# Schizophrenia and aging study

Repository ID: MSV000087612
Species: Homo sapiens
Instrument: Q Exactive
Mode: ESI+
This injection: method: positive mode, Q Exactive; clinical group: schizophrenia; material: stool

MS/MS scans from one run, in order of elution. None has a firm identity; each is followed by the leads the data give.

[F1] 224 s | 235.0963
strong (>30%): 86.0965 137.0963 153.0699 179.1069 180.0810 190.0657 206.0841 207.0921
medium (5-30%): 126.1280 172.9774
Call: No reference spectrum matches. No formula scored well. By mass alone: 137.0963 C9H13O+, 86.0965 C5H12N+. Commonly read as 86.0965 (leucine or isoleucine immonium), though other structures fit.

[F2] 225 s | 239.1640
strong (>30%): 123.0805 [C8H11O+]
medium (5-30%): 89.0597 101.0597 [C5H9O2+] 105.0334 [C7H5O+] 121.1012 [C9H13+] 124.0840 146.0603 163.0752 163.1118 [C11H15O+ (C3H8O2 lost)] 181.1221 [C11H17O2+ (C3H6O lost)]
Call: Ion C14H23O3+, likely [M+H]+ of C14H22O3; structure open. Estimated probability 0.83.

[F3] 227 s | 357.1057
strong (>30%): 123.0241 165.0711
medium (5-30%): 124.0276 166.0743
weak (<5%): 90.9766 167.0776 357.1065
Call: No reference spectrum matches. Tentative formulas, best first: C16H16F3N2O4+ (score 0.29, explains 86%).

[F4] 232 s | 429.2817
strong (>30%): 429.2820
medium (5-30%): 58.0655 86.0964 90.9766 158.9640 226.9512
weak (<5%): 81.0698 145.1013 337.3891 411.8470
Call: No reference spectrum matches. No formula scored well. By mass alone: 145.1013 C11H13+, 86.0964 C5H12N+, 81.0698 C6H9+, 58.0655 C3H8N+. Commonly read as 86.0964 (leucine or isoleucine immonium), though other structures fit.

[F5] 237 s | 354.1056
strong (>30%): 165.0710 [C10H10FO+]
medium (5-30%): 105.0700 [C8H9+] 123.0242 [C7H4FO+] 145.1013 [C11H13+] 147.1170 159.1164 [C12H15+] 166.0745
weak (<5%): 93.0699 [C7H9+] 119.0857 190.0421
Call: Tentatively O=C(CCC[n+]1ccc(-c2ccc(Cl)cc2)cc1)c1ccc(F)cc1 (C21H18ClFNO, [M]+). Estimated probability 0.55.
Structure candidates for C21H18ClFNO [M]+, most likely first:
  O=C(CCC[n+]1ccc(-c2ccc(Cl)cc2)cc1)c1ccc(F)cc1, p=55%
  not listed, p=45%

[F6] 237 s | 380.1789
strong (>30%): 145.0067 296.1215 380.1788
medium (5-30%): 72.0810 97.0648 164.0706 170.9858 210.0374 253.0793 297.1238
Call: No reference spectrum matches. No formula scored well. By mass alone: 97.0648 C6H9O+, 72.0810 C4H10N+.

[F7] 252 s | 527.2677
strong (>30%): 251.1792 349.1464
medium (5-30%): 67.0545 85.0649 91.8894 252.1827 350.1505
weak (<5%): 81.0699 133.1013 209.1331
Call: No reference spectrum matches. No formula scored well. By mass alone: 85.0649 C5H9O+, 67.0545 C5H7+.

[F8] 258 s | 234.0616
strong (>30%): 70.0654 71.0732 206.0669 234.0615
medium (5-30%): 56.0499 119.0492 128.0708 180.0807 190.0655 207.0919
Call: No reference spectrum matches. Tentative formulas, best first: C9H16NO2S2+ (score 0.63, explains 62%). If right, neutral C9H15NO2S2, [M+H]+. If C9H16NO2S2+: main product ions: 206.0669 C8H16NOS2+, 128.0708 C6H10NO2+, 119.0492 C8H7O+, 70.0654 C4H8N+, 56.0499 C3H6N+. Losses from the precursor: CO to 206.0669.

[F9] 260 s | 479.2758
strong (>30%): 207.0918 [C14H11N2+] 235.0976 [C14H11N4+]
medium (5-30%): 180.0808 [C13H10N+] 190.0653 [C14H8N+] 208.0953 236.1013 289.1332 [C19H17N2O+] 291.1488 [C19H19N2O+] 350.1607 [C19H20N5O2+]
weak (<5%): 206.0840
Call: Ion C26H35N6O3+, likely [M+NH4]+ of C26H31N5O3; structure open. Estimated probability 0.89.
Structure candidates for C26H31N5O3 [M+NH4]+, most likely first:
  Abitesartan, CCCCC(=O)N(Cc1ccc(-c2ccccc2-c2nn[nH]n2)cc1)CC1(C(=O)O)CCCC1, p=44%
  not listed, p=56%

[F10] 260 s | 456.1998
strong (>30%): 207.0918 [C14H11N2+] 300.1469 [C18H19N3Na+] 399.1802 [C22H24N4NaO2+ (C2H3NO lost)] 428.1940 456.2004 [C24H27N5NaO3+ (precursor)]
medium (5-30%): 179.0859 [C14H11+] 301.1500 328.1534 [C18H19N5Na+] 413.1834 429.1974
Call: [M+Na]+ of C24H27N5O3; a weak lead is CCC=CC(=O)N(Cc1ccc(-c2ccccc2-c2nn[nH]n2)cc1)C(C(=O)O)C(C)C or something close to it. Estimated probability 0.50.
Structure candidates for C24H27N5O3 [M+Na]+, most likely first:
  CCC=CC(=O)N(Cc1ccc(-c2ccccc2-c2nn[nH]n2)cc1)C(C(=O)O)C(C)C, p=32%
  not listed, p=68%

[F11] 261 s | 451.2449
strong (>30%): 207.0918 [C14H11N2+] 235.0977 [C14H11N4+]
medium (5-30%): 180.0806 [C13H10N+] 190.0653 [C14H8N+] 208.0950 236.1014 251.0926 [C14H11N4O+] 291.1489 [C19H19N2O+] 350.1609 [C19H20N5O2+]
weak (<5%): 206.0843
Call: [M+H]+ of C24H30N6O3; a weak lead is CCCCC(=O)N(Cc1ccc(-c2ccccc2-c2nn[nH]n2)cc1)C(C(=O)O)C(C)(C)N or something close to it. Estimated probability 0.51.

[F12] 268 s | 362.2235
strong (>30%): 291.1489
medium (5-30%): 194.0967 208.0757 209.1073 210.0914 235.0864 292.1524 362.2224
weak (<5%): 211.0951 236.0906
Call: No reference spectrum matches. Tentative formulas, best first: C23H28N3O+ (score 0.60, explains 77%). If right, neutral C23H27N3O, [M+H]+. If C23H28N3O+: assigned ions: 291.1489 C19H19N2O+, 235.0864 C15H11N2O+, 210.0914 C14H12NO+, 209.1073 C14H13N2+, 208.0757 C14H10NO+, 194.0967 C14H12N+.

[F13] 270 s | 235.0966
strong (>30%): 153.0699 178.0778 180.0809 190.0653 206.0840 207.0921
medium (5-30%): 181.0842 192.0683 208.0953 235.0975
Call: Ion C14H11N4+, likely [M+H]+ of C14H10N4; structure open.

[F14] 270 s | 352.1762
strong (>30%): 207.0918 [C14H11N2+] 235.0977 [C14H11N4+]
medium (5-30%): 153.0699 [C12H9+] 178.0778 180.0809 [C13H10N+] 190.0653 [C14H8N+] 206.0840 [C14H10N2+•] 208.0952 236.1013
weak (<5%): 181.0842
Call: [M+H]+ of C19H21N5O2; a weak lead is CC(C)C(NCc1ccc(-c2ccccc2-c2nn[nH]n2)cc1)C(=O)O or something close to it. Estimated probability 0.53.
Structure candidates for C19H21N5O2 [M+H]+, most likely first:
  CC(C)C(NCc1ccc(-c2ccccc2-c2nn[nH]n2)cc1)C(=O)O, p=43%
  not listed, p=57%

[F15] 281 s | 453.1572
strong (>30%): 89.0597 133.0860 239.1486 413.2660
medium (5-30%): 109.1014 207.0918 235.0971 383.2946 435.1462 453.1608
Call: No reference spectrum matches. No formula scored well. By mass alone: 133.0860 C6H13O3+, 109.1014 C8H13+, 89.0597 C4H9O2+. Commonly read as 133.0860 (polyethylene glycol unit), 89.0597 (polyethylene glycol unit), though other structures fit.

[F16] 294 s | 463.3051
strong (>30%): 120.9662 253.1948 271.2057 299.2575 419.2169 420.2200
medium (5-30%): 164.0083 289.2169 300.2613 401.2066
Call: Tentative composition C27H43O6+. Some main peaks are unassigned, so the spectrum may be mixed.

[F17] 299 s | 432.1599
strong (>30%): 119.0856 [C9H11+] 245.0806 [C14H13O4+] 263.0711 341.1181
medium (5-30%): 123.0242 [C7H4FO+] 131.0856 [C10H11+] 135.0806 [C9H11O+] 253.0656 255.1173 323.1074
Call: Tentative composition C26H23FNO4+. This scan alone may not settle the call. Estimated probability 0.76.

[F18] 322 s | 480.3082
strong (>30%): 104.1069 [C5H14NO+] 339.2891 [C21H39O3+]
medium (5-30%): 62.0604 [C2H8NO+] 69.0702 [C5H9+] 86.0964 [C5H12N+] 167.9796 184.0734 [C5H15NO4P+] 308.2944 [C20H38NO+] 340.2924 421.2086
Call: Composition C23H47NO7P+; not identified further. Likely class: Glycerophospholipids. This scan alone may not settle the call. Estimated probability 0.98.

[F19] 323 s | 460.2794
strong (>30%): 176.9925 [C3H7NaO5P+] 417.2373 [C19H39NaO6P+ (C2H5N lost)]
medium (5-30%): 119.0858 [C9H11+] 120.9663 145.9979 [C2H6NNaO3P+] 195.0030 [C3H9NaO6P+] 399.2273 [C19H37NaO5P+ (C2H7NO lost)] 418.2412 419.2514 460.2790 [C21H44NNaO6P+ (precursor)]
Call: Tentatively the lipid LPE O-16:1 (C21H44NO6P, [M+Na]+). Estimated probability 0.54.

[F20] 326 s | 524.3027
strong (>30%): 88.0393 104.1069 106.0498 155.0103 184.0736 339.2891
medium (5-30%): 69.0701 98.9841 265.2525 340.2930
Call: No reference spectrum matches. No formula scored well. By mass alone: 106.0498 C3H8NO3+, 104.1069 C5H14NO+, 88.0393 C3H6NO2+, 69.0701 C5H9+. Commonly read as 104.1069 (choline), though other structures fit.

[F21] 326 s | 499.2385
strong (>30%): 338.1549 380.2019
medium (5-30%): 89.0597 90.9766 158.9640 198.9749 226.9512 320.1447 [C21H19FNO+] 381.2052 406.1802
Call: [M+H]+ of C31H31FN2O3, probably CC(C)c1c(C(=O)Nc2ccccc2)c(-c2ccccc2)c(-c2ccc(F)cc2)n1CCCCC(=O)O. Likely class: Pyrroles. Estimated probability 0.74.
Structure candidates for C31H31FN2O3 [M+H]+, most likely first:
  CC(C)c1c(C(=O)Nc2ccccc2)c(-c2ccccc2)c(-c2ccc(F)cc2)n1CCCCC(=O)O, p=74%
  not listed, p=26%

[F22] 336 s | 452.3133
strong (>30%): 280.2997 [C19H38N+] 298.3097 [C19H40NO+]
medium (5-30%): 62.0604 [C2H8NO+] 85.0284 [C4H5O2+] 89.0597 133.0860 281.3033 283.1751 434.3040 [C22H45NO5P+ (H2O lost)] 452.3135 [C22H47NO6P+ (precursor)]
Call: Ion C22H47NO6P+, likely [M+H]+ of C22H46NO6P; structure open. Estimated probability 0.82.

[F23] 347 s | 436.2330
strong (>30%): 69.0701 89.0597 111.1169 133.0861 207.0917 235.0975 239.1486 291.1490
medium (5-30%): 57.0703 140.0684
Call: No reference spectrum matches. No formula scored well. By mass alone: 133.0861 C6H13O3+, 111.1169 C8H15+, 89.0597 C4H9O2+, 69.0701 C5H9+, 57.0703 C4H9+. Commonly read as 133.0861 (polyethylene glycol unit), 89.0597 (polyethylene glycol unit), though other structures fit.

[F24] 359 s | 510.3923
strong (>30%): 104.1070 [C5H14NO+]
medium (5-30%): 86.0965 [C5H12N+] 89.0597 105.1103 125.0000 [C2H6O4P+] 133.0861 167.9797 184.0736 [C5H15NO4P+] 339.2891 510.3929 [C26H57NO6P+ (precursor)]
Call: Ion C26H57NO6P+, likely [M+H]+ of C26H56NO6P; structure open. Estimated probability 0.92.

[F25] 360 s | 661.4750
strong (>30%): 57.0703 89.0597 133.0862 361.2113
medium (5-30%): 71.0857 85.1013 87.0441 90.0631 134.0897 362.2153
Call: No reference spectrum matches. No formula scored well. By mass alone: 133.0862 C6H13O3+, 89.0597 C4H9O2+, 87.0441 C4H7O2+, 85.1013 C6H13+, 71.0857 C5H11+, 57.0703 C4H9+. Commonly read as 133.0862 (polyethylene glycol unit), 89.0597 (polyethylene glycol unit), though other structures fit.

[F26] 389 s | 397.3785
strong (>30%): 81.0700 [C6H9+] 86.0964 [C5H12N+] 142.1227 [C8H16NO+] 159.1491 [C8H19N2O+] 397.3792 [C24H49N2O2+ (precursor)]
medium (5-30%): 57.0703 [C4H9+] 71.0858 [C5H11+] 95.0854 [C7H11+] 209.0789 341.3529 [C21H45N2O+ (C3H4O lost)]
Call: Ion C24H49N2O2+, likely [M+H]+ of C24H48N2O2; structure open. Estimated probability 0.89.
Structure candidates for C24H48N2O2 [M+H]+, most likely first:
  CCCCCCCCCCCCCCCC(=O)NCCCCCNC(=O)CC (in silico), p=13%
  not listed, p=87%

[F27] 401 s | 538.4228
strong (>30%): 104.1070 [C5H14NO+]
medium (5-30%): 86.0965 [C5H12N+] 89.0598 90.9765 117.0546 [C5H9O3+] 124.9997 [C2H6O4P+] 133.0860 184.0735 [C5H15NO4P+] 264.2685 [C18H34N+] 327.2008
Call: Ion C28H61NO6P+, likely [M+H]+ of C28H60NO6P; structure open. Likely class: Glycerophospholipids. Estimated probability 0.90.
Structure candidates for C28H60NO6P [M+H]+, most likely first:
  CC(C)CCCC(C)CCCC(C)CCCC(C)CCC(OP(=O)([O-])OCC[N+](C)(C)C)C(O)CO, p=6%
  CCCCCCCCCCCCCCCCCCOCC(COP(=O)([O-])OCC[N+](C)(C)C)OCC, p=5%
  CC(C)CCCC(C)CCCC(C)CCCC(C)CCOCC(O)COP(=O)([O-])OCC[N+](C)(C)C (in silico), p=3%
  not listed, p=86%

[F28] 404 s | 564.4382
strong (>30%): 104.1069 [C5H14NO+]
medium (5-30%): 86.0965 [C5H12N+] 105.1103 124.9999 [C2H6O4P+] 184.0735 [C5H15NO4P+] 264.2682 [C18H34N+] 282.2785 [C18H36NO+] 441.2285
weak (<5%): 60.0813 [C3H10N+] 81.0700 [C6H9+]
Call: Ion C30H63NO6P+, likely [M+H]+ of C30H62NO6P; structure open. Estimated probability 0.92.
